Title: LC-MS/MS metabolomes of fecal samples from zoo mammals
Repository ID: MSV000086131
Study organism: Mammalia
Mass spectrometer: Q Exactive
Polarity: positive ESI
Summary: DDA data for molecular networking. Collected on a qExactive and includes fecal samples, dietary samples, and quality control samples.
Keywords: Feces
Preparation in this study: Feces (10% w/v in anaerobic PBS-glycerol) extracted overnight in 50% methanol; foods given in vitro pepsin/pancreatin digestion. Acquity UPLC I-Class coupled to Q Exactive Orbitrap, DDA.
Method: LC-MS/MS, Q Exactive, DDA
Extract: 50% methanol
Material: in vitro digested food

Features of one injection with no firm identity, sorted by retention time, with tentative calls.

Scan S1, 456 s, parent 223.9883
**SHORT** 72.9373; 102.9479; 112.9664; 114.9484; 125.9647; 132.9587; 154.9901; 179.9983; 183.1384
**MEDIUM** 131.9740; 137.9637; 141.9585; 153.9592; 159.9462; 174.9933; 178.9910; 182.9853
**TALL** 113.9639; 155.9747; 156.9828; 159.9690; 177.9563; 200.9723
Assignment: Likely inorganic or metal-containing ion. (p = 0.80)

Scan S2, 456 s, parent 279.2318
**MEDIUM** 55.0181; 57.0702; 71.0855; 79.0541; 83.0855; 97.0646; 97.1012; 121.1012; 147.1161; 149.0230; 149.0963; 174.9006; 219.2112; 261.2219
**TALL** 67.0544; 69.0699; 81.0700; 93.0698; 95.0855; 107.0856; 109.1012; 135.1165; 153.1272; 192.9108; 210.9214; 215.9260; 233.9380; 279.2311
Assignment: Composition C18H31O2+; not identified further. (p = 1.00).
Annotated peaks: 55.0181: C3H3O+; 57.0702: C4H9+; 67.0544: C5H7+; 69.0699: C5H9+; 71.0855: C5H11+; 79.0541: C6H7+; 81.0700: C6H9+ (C12H22O2 lost); 83.0855: C6H11+ (C12H20O2 lost); 93.0698: C7H9+ (C11H22O2 lost); 95.0855: C7H11+ (C11H20O2 lost); 97.0646: C6H9O+ (C12H22O lost); 97.1012: C7H13+ (C11H18O2 lost); 107.0856: C8H11+ (C10H20O2 lost); 109.1012: C8H13+ (C10H18O2 lost); 121.1012: C9H13+ (C9H18O2 lost); 135.1165: C10H15+ (C8H16O2 lost); 147.1161: C11H15+ (C7H16O2 lost); 149.0963: C10H13O+ (C8H18O lost); 153.1272: C10H17O+ (C8H14O lost); 219.2112: C16H27+ (C2H4O2 lost); 261.2219: C18H29O+ (H2O lost); 279.2311: C18H31O2+ (precursor)

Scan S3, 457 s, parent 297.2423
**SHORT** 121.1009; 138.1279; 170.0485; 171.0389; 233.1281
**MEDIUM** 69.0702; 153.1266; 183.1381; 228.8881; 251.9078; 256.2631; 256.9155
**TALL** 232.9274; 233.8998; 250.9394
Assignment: Composition C18H33O3+; not identified further. This scan alone may not settle the call. Some main peaks are unassigned, so the spectrum may be mixed.
